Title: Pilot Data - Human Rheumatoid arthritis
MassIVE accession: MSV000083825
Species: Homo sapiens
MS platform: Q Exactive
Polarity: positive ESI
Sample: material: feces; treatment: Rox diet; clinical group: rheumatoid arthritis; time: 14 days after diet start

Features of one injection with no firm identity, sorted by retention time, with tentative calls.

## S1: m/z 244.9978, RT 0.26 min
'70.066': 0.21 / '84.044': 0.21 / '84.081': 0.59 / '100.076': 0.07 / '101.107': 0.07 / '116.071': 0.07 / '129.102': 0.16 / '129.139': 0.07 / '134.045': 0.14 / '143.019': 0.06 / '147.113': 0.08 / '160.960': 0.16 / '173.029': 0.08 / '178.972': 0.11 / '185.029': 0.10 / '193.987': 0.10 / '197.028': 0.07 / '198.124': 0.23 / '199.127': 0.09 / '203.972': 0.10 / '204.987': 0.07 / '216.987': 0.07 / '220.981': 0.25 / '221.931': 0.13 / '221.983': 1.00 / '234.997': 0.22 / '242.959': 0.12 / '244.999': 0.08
No formula scored well. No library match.

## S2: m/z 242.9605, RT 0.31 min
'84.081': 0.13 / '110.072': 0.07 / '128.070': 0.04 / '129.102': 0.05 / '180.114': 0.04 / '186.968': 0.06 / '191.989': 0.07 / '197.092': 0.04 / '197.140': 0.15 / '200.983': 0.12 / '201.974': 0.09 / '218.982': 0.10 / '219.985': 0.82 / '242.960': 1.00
No formula scored well. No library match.

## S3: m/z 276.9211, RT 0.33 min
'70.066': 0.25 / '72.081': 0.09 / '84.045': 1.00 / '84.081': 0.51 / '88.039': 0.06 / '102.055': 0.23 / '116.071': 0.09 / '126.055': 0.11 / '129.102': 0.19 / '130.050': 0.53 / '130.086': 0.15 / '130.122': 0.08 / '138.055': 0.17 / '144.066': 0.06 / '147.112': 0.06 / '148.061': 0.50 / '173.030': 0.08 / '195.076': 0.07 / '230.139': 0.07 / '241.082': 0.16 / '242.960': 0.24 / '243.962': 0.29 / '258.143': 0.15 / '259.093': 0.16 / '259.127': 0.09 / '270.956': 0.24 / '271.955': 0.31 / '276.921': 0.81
By mass alone: 72.081 C4H10N+, 70.066 C4H8N+. No formula scored well. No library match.

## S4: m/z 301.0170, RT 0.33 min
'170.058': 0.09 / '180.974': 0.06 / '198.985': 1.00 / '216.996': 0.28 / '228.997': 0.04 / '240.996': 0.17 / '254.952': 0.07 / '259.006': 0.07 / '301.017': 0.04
Neutral losses: C2H4O2 to 240.996. Tentative formulas, best first: C9H10NaO10+ 0.19. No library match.

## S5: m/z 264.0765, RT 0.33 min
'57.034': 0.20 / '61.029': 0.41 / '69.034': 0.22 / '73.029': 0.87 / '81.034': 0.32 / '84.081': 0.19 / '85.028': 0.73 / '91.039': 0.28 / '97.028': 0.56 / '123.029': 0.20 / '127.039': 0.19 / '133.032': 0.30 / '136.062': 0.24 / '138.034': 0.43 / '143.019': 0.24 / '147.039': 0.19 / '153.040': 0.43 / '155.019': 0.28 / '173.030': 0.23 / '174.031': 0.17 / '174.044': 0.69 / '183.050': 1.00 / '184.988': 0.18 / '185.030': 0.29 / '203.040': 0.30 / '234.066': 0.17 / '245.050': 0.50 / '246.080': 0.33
Neutral losses: CH2O to 234.066. By mass alone: 136.062 C5H6N5+, 97.028 C5H5O2+, 91.039 C3H7O3+, 85.028 C4H5O2+, 84.081 C5H10N+, 81.034 C5H5O+, 73.029 C3H5O2+, 69.034 C4H5O+, 61.029 C2H5O2+, 57.034 C3H5O+. No formula scored well. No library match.

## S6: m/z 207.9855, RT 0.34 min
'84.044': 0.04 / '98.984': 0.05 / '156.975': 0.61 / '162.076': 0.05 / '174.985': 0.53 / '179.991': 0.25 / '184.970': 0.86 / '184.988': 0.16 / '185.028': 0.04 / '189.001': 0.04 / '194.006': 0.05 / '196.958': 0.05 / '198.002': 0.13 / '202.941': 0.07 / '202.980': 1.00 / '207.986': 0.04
Reads as inorganic or metal-containing ion. Confidence 0.80.

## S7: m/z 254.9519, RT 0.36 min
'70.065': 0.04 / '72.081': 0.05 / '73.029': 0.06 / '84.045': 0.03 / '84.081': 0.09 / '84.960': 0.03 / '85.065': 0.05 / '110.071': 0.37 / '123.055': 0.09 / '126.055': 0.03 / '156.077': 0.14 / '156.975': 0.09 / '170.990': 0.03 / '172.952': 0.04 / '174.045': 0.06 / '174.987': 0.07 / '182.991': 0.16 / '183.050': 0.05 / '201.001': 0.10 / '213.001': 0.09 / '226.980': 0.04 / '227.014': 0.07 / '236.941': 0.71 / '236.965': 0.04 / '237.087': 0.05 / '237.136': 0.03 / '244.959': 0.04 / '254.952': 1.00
Neutral losses: H2O to 236.941, H3PO4 to 156.975. No formula scored well. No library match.

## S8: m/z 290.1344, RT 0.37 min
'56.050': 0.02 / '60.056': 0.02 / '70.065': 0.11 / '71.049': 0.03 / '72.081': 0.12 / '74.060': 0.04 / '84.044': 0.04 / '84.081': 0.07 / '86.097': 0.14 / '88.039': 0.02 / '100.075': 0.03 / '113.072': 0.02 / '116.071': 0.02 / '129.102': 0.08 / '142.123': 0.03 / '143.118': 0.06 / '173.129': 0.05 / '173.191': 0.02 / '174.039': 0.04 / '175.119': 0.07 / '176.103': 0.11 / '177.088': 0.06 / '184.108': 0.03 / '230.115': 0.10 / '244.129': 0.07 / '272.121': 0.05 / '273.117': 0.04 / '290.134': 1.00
Ion formula probably C11H20N3O6+. The call may need more than this one scan. Confidence 0.71.
Fragment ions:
  m/z 290.134 C11H20N3O6+ precursor
  m/z 244.129 C10H18N3O4+ (loss of CH2O2)
  m/z 184.108 C8H14N3O2+
  m/z 177.088 C6H13N2O4+
  m/z 176.103 C6H14N3O3+
  m/z 174.039 C6H8NO5+
  m/z 173.129 C8H17N2O2+
  m/z 143.118 C7H15N2O+
  m/z 142.123 C8H16NO+
  m/z 129.102 C6H13N2O+
  m/z 116.071 C5H10NO2+
  m/z 113.072 C5H9N2O+
  m/z 100.075 C5H10NO+
  m/z 88.039 C3H6NO2+
  m/z 86.097 C5H12N+
  m/z 84.081 C5H10N+
  m/z 84.044 C4H6NO+
  m/z 74.060 C3H8NO+
  m/z 72.081 C4H10N+
  m/z 71.049 C4H7O+
  m/z 70.065 C4H8N+
  m/z 56.050 C3H6N+
Structure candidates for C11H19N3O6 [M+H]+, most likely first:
  CC(=O)NC(C)C(=O)NC(CO)C(=O)NC(C)C(=O)O (in silico), p=14%
  not listed, p=86%

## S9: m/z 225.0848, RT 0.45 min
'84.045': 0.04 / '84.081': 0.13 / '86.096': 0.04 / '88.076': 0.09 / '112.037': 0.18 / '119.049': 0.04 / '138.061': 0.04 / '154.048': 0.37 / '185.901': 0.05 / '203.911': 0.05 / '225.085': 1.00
C8H14N2NaO4+; most likely C8H14N2O4 as [M+Na]+. No structure assigned. Confidence 0.89.
Fragment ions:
  m/z 225.085 C8H14N2NaO4+ precursor
  m/z 154.048 C5H9NNaO3+ (loss of C3H5NO)
  m/z 119.049 C8H7O+
  m/z 112.037 C3H7NNaO2+
  m/z 88.076 C4H10NO+
  m/z 86.096 C5H12N+
  m/z 84.081 C5H10N+
  m/z 84.045 C4H6NO+
Structure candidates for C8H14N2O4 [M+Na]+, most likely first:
  Hydroxyprolyl-Alanine, CC(NC(=O)C1CC(O)CN1)C(=O)O, p=12%
  2-[[(2S)-2-acetamidopropanoyl]amino]propanoic acid, CC(=O)NC(C)C(=O)NC(C)C(=O)O, p=12%
  not listed, p=76%

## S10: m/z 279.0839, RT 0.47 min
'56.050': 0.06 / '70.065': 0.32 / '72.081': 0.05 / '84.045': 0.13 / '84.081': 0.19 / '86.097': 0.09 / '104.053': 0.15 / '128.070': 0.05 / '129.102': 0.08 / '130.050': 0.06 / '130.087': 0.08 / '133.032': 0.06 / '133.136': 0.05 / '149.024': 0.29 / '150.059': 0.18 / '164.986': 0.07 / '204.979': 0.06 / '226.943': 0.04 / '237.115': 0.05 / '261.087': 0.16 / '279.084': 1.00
By mass alone: 130.087 C6H12NO2+, 130.050 C5H8NO3+, 129.102 C6H13N2O+, 128.070 C6H10NO2+, 86.097 C5H12N+, 84.081 C5H10N+, 84.045 C4H6NO+, 72.081 C4H10N+, 70.065 C4H8N+, 56.050 C3H6N+. No formula scored well. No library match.

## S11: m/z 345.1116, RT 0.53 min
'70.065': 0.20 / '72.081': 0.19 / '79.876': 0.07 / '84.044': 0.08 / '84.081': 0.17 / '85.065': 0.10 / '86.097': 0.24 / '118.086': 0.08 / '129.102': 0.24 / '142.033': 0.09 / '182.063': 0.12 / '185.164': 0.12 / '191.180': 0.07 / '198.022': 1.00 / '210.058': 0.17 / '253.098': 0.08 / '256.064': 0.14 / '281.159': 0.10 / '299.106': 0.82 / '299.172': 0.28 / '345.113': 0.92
Neutral losses: CH2O2 to 299.106. Tentative formulas, best first: C14H21N2O6S+ 0.78. If right, neutral C14H20N2O6S, [M+H]+. If C14H21N2O6S+: fragments: 299.106 C13H19N2O4S+, 256.064 C11H14NO4S+, 210.058 C10H12NO2S+, 198.022 C8H8NO3S+, 182.063 C9H12NOS+, 129.102 C6H13N2O+, 118.086 C5H12NO2+, 86.097 C5H12N+, 85.065 C5H9O+, 84.081 C5H10N+, 84.044 C4H6NO+, 72.081 C4H10N+, 70.065 C4H8N+. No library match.

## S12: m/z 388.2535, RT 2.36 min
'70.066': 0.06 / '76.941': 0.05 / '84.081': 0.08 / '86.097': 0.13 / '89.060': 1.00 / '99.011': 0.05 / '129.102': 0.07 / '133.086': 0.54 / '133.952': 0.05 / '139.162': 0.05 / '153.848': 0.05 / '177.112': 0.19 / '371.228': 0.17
[M+NH4]+ of C16H34O9, probably Octaethylene glycol, OCCOCCOCCOCCOCCOCCOCCOCCO. Class: Organooxygen compounds. Confidence 0.90.
Fragment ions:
  m/z 371.228 C16H35O9+ (loss of NH3)
  m/z 177.112 C8H17O4+ (piece *CCOCCOCCOCCO)
  m/z 133.086 C6H13O3+ (piece *CCOCCOCCO)
  m/z 89.060 C4H9O2+ (piece *CCOCCO)
Structure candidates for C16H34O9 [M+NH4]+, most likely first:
  Octaethylene glycol, OCCOCCOCCOCCOCCOCCOCCOCCO, p=90%
  not listed, p=10%

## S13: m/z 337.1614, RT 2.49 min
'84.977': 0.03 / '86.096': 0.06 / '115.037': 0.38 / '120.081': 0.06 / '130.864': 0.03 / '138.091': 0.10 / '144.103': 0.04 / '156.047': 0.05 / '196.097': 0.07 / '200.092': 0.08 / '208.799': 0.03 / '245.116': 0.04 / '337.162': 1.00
By mass alone: 138.091 C8H12NO+, 120.081 C8H10N+, 86.096 C5H12N+. No formula scored well. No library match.

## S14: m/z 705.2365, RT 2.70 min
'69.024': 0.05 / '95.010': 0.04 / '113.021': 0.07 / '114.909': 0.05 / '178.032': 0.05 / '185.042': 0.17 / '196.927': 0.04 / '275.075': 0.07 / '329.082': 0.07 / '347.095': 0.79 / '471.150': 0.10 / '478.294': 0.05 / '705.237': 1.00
Tentatively COc1cc(C2OCC3C(c4ccc(OC5OC(COC6OC(CO)C(O)C(O)C6O)C(O)C(O)C5O)c(OC)c4)OCC23)ccc1O or a related isomer (C32H42O16, [M+Na]+). Confidence 0.52.
Fragment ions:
  m/z 705.237 C32H42NaO16+ precursor
  m/z 471.150 C21H27O12+
  m/z 347.095 C12H20NaO10+
  m/z 329.082 C21H13O4+
  m/z 275.075 C9H16NaO8+
  m/z 185.042 C6H10NaO5+
  m/z 113.021 C3H6NaO3+
  m/z 95.010 C3H4NaO2+
Structure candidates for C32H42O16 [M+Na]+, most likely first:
  COc1cc(C2OCC3C(c4ccc(OC5OC(COC6OC(CO)C(O)C(O)C6O)C(O)C(O)C5O)c(OC)c4)OCC23)ccc1O, p=14%
  Matairesinol 4'-O-beta-gentiobioside, COc1cc(CC2COC(=O)C2Cc2ccc(OC3OC(COC4OC(CO)C(O)C(O)C4O)C(O)C(O)C3O)c(OC)c2)ccc1O, p=14%
  not listed, p=72%

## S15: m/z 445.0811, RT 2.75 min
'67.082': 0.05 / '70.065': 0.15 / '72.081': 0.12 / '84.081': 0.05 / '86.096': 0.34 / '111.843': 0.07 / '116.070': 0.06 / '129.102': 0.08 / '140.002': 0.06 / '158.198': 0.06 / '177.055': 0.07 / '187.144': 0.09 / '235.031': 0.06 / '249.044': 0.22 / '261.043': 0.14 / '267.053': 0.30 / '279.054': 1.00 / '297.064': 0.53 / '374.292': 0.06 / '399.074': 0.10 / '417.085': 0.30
By mass alone: 129.102 C6H13N2O+, 86.096 C5H12N+, 84.081 C5H10N+, 72.081 C4H10N+, 70.065 C4H8N+. No formula scored well. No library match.

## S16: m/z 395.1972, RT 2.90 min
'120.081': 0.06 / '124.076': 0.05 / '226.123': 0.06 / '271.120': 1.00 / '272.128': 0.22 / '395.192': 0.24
Ion formula probably C23H27N2O4+. Confidence 0.81.
Fragment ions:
  m/z 395.192 C23H27N2O4+ precursor
  m/z 272.128 C16H18NO3+
  m/z 271.120 C16H17NO3+•
  m/z 226.123 C15H16NO+
  m/z 124.076 C7H10NO+
  m/z 120.081 C8H10N+

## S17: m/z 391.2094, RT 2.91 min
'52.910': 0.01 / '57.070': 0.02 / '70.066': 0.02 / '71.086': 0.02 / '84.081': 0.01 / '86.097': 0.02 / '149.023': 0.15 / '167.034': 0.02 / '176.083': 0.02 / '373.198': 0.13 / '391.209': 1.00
Neutral losses: H2O to 373.198. By mass alone: 86.097 C5H12N+, 84.081 C5H10N+, 71.086 C5H11+, 70.066 C4H8N+, 57.070 C4H9+. No formula scored well. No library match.

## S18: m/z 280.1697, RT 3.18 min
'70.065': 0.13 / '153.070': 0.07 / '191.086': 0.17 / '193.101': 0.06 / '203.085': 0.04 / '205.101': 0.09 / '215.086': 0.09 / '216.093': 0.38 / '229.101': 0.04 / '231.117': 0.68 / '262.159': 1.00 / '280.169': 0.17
[M+H]+ of C19H21NO, probably E-10-Hydroxynortriptyline, CNCCC=C1c2ccccc2CC(O)c2ccccc21. Confidence 0.76.
Fragment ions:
  m/z 280.169 C19H22NO+ precursor
  m/z 262.159 C19H20N+ (loss of H2O)
  m/z 231.117 C18H15+ (loss of CH7NO)
  m/z 216.093 C17H12+•
  m/z 205.101 C16H13+ (loss of C3H9NO)
  m/z 203.085 C16H11+ (loss of C3H11NO)
  m/z 193.101 C15H13+ (loss of C4H9NO)
  m/z 191.086 C15H11+ (loss of C4H11NO)
  m/z 153.070 C12H9+
  m/z 70.065 C4H8N+
Structure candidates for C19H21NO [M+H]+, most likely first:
  E-10-Hydroxynortriptyline, CNCCC=C1c2ccccc2CC(O)c2ccccc21, p=76%
  not listed, p=24%

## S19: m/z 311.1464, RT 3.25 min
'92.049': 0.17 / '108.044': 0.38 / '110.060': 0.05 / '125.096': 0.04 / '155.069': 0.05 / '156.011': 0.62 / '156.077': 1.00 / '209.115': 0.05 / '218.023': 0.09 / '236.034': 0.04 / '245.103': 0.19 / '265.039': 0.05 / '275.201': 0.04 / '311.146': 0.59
The ion at 156.077 would be the monomer if this is a proton-bound dimer. By mass alone: 156.077 C6H10N3O2+, 108.044 C6H6NO+, 92.049 C6H6N+. No formula scored well. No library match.
